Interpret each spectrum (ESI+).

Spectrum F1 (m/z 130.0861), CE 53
108.9931 47
84.0810 100 C5H10N+ (loss of CH2O2)
71.0129 61 C3H3O2+ (loss of C3H9N)
57.0704 54 C4H9+ (loss of C2H3NO2)
56.0501 60 C3H6N+ (loss of C3H6O2)
Which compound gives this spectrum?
Ion C6H12NO2+, likely [M+H]+ of C6H11NO2; structure open. The spectrum may be mixed. tR 296 s.
Candidates, with the chance of each: Pipecolic acid, O=C(O)C1CCCCN1 as [M+H]+: 0.34 | 2-amino-6-hydroxyhexanoic acid, NC(CCCCO)C(=O)O as [M+H-H2O]+: 0.05 | Nipecotic acid, O=C(O)C1CCCNC1 as [M+H]+: 0.05 | other: 0.56

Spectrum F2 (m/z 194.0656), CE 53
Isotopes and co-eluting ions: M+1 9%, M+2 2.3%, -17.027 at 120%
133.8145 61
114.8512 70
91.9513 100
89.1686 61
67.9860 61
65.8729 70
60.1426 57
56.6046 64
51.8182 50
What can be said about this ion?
Tentative composition C6H12NO6+. Some main peaks are unassigned, so the spectrum may be mixed. tR 296 s.

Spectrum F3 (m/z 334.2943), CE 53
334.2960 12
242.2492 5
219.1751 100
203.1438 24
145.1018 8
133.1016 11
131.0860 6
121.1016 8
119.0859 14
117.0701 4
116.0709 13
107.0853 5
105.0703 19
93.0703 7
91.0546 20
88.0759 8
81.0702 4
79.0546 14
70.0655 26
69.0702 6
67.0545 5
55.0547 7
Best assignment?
Tentative composition C18H40NO4+. The call may need more than this one scan. The spectrum may be mixed. tR 296 s.

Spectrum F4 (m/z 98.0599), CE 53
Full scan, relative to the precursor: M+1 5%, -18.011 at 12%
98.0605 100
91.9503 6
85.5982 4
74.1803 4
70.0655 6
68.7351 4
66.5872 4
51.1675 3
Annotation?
The ion is C5H8NO+. tR 297 s.

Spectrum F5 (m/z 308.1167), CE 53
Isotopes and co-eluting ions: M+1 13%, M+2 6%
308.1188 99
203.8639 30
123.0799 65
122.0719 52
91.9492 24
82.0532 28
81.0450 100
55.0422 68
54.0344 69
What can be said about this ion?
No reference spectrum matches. No confident formula. tR 297 s.

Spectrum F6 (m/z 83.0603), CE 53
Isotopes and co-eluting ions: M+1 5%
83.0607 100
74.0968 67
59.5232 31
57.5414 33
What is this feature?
The ion is C4H7N2+. A better scan would help confirm this. Some main peaks are unassigned, so the spectrum may be mixed. tR 299 s.

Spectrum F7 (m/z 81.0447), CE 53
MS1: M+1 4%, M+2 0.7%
81.0450 49 C4H5N2+ precursor
71.3043 6
66.4989 6
64.2957 6
61.3719 6
54.0344 100 C3H4N+ (loss of HCN)
53.9980 16
Best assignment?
Ion C4H5N2+, likely [M+H]+ of C4H4N2; structure open. tR 299 s.
Candidates for C4H4N2 [M+H]+, with the chance of each: Pyrimidine, c1cncnc1: 0.29 | Pyridazine, c1ccnnc1: 0.07 | Pyrazine, c1cnccn1: 0.07 | other: 0.57

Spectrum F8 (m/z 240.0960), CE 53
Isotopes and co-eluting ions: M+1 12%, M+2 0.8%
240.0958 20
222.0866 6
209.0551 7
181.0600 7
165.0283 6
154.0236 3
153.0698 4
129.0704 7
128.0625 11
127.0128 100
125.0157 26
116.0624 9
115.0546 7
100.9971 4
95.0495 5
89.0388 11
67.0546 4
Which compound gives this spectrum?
The ion is C13H17ClNO+. What was isolated is the M+2 isotope of that ion. tR 299 s.

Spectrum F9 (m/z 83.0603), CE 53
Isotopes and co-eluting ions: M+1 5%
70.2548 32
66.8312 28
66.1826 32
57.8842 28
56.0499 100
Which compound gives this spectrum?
The ion is C4H7N2+. A better scan would help confirm this. tR 299 s.

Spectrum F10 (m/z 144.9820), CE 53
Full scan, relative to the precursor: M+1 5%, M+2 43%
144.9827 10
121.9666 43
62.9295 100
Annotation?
Likely inorganic or metal-containing ion. tR 300 s.

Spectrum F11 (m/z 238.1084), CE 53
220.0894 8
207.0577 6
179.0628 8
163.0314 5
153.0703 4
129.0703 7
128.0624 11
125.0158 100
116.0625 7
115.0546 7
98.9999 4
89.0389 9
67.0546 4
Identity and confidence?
The ion is C12H17N2OS+. What was isolated is the M+1 isotope of that ion. The spectrum may be mixed. tR 300 s.

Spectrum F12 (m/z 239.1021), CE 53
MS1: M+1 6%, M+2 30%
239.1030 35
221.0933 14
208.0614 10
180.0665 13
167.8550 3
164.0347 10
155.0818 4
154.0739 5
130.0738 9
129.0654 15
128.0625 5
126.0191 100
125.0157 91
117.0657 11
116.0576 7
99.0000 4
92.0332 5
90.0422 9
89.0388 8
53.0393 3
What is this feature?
The ion is C13H17ClNO+. What was isolated is the M+1 isotope of that ion. tR 302 s.

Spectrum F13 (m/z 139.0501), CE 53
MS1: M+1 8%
139.0506 78 C6H7N2O2+ precursor
121.0401 86 C6H5N2O+ (loss of H2O)
108.9362 11
95.0606 11 C5H7N2+ (loss of CO2)
93.0450 100 C5H5N2+ (loss of CH2O2)
91.9517 12
66.0342 39 C4H4N+ (loss of C2H3NO2)
Annotation?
Tentatively Urocanic acid, O=C(O)C=Cc1cnc[nH]1 (C6H6N2O2, [M+H]+). Likely class: Azoles. tR 303 s.
Candidates for C6H6N2O2 [M+H]+, with the chance of each: Urocanic acid, O=C(O)C=Cc1cnc[nH]1: 0.61 | other: 0.39

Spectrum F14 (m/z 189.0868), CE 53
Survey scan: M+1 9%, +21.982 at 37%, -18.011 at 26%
153.0706 5
130.0504 55 C5H8NO3+ (loss of C2H5NO)
122.8973 4
91.9507 5
84.0447 100 C4H6NO+ (loss of C3H7NO3)
79.0919 4
75.8868 4
56.0500 16 C3H6N+ (loss of C4H7NO4)
55.0479 4
What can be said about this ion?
Tentatively Aceglutamide, CC(=O)NC(CCC(N)=O)C(=O)O (C7H12N2O4, [M+H]+). Likely class: Carboxylic acids and derivatives. tR 303 s.
Candidates for C7H12N2O4 [M+H]+, with the chance of each: Aceglutamide, CC(=O)NC(CCC(N)=O)C(=O)O: 0.67 | other: 0.33

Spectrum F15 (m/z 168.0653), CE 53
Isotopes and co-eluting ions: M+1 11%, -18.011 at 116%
168.0662 16 C8H10NO3+ precursor
150.0554 100 C8H8NO2+ (loss of H2O)
127.0126 47
122.0607 20 C7H8NO+ (loss of CH2O2)
100.9970 13
95.0496 8 C6H7O+ (loss of C2H3NO2)
94.0656 50 C6H8N+ (loss of C2H2O3)
93.0579 6
90.0468 13 C7H6+•
89.0388 17 C7H5+ (loss of CH5NO3)
79.0546 8 C6H7+ (loss of C2H3NO3)
67.0546 45 C5H7+ (loss of C3H3NO3)
65.0390 16 C5H5+ (loss of C3H5NO3)
63.0235 6 C5H3+ (loss of C3H7NO3)
53.0391 20 C4H5+ (loss of C4H5NO3)
Best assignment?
[M+H]+ of C8H9NO3, probably Pyridoxal, Cc1ncc(CO)c(C=O)c1O. Likely class: Pyridines and derivatives. tR 306 s.
Candidates for C8H9NO3 [M+H]+, with the chance of each: Pyridoxal, Cc1ncc(CO)c(C=O)c1O: 0.75 | other: 0.25

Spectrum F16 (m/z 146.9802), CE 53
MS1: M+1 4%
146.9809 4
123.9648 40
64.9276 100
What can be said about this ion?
Likely inorganic or metal-containing ion. A better scan would help confirm this. tR 306 s.

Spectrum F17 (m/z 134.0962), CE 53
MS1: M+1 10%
106.0656 100 C7H8N+ (loss of C2H4)
95.0498 44
79.0545 49 C6H7+ (loss of C3H5N)
73.9723 43
65.0470 41
Annotation?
Ion C9H12N+, likely [M+H]+ of C9H11N; structure open. tR 306 s.
Candidates for C9H11N [M+H]+, with the chance of each: 1,2,3,4-Tetrahydroquinoline, c1ccc2c(c1)CCCN2: 0.33 | 3-ethylcyclohexa-1,5-diene-1-carbonitrile, CCC1C=C(C#N)C=CC1: 0.11 | 2,2-bis(ethenyl)cyclobutane-1-carbonitrile, C=CC1(C=C)CCC1C#N: 0.04 | other: 0.52

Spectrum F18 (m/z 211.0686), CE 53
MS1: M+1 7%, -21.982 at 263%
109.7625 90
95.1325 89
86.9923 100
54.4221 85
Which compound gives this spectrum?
The ion is C7H12N2NaO4+. Another ion of the same compound would help confirm this. Some main peaks are unassigned, so the spectrum may be mixed. tR 306 s.

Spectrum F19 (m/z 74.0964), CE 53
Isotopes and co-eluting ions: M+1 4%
74.0967 100 C4H12N+ precursor
59.0734 5
58.0656 6 C3H8N+ (loss of CH4)
Identity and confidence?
The ion is C4H12N+. Likely class: Organonitrogen compounds. tR 309 s.
Candidates, with the chance of each: Tetramethylammonium, C[N+](C)(C)C as [M]+: 0.30 | N,N-Dimethylethylamine, CCN(C)C as [M+H]+: 0.09 | other: 0.61

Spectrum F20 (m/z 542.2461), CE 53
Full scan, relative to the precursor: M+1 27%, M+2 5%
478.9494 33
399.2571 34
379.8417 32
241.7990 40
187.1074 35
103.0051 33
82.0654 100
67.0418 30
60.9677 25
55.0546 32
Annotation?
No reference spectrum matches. No confident formula. tR 310 s.

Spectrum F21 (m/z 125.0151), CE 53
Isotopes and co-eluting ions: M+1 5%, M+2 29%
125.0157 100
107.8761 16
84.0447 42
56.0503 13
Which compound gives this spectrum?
Tentative composition C7H6Cl+. A better scan would help confirm this. tR 310 s.

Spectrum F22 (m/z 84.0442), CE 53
84.0447 100 C4H6NO+ precursor
61.0568 4
56.0500 33 C3H6N+ (loss of CO)
Which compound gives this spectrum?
Ion C4H6NO+, likely [M+H]+ of C4H5NO; structure open. A better scan would help confirm this. The spectrum may be mixed. tR 310 s.
Candidates for C4H5NO [M+H]+, with the chance of each: 3-methylideneazetidin-2-one, C=C1CNC1=O: 0.05 | allyl isocyanate, C=CCN=C=O: 0.03 | 3-ethenylaziridin-2-one, C=CC1NC1=O: 0.03 | other: 0.89

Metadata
Species: Rattus norvegicus
MS platform: Thermo Q Exactive Orbitrap
Treatment: fluoxetine
Dose: 15 mg/kg/day
Time: 3 weeks treatment
Material: serum
Health: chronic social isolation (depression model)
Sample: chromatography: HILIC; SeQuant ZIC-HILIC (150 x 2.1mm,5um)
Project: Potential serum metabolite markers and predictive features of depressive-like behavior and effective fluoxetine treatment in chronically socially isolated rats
